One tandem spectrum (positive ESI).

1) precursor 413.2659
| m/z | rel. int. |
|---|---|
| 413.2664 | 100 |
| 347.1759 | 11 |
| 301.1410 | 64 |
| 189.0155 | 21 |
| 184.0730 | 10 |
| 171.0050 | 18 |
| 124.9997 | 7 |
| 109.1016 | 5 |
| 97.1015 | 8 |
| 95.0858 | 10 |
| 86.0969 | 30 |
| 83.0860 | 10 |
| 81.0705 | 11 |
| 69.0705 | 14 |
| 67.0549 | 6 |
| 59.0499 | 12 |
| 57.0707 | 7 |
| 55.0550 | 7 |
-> Low-mass fragments fit 109.1016 C8H13+, 97.1015 C7H13+, 95.0858 C7H11+, 86.0969 C5H12N+, 83.0860 C6H11+, 81.0705 C6H9+, 69.0705 C5H9+, 67.0549 C5H7+. tR 62.0 min.

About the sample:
Organism or sample type: Bathymodiolus gladius
Instrument: Q Exactive
Preparation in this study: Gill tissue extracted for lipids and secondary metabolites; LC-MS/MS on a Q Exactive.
Material: gill tissue
Data set: Bathymodiolus comp
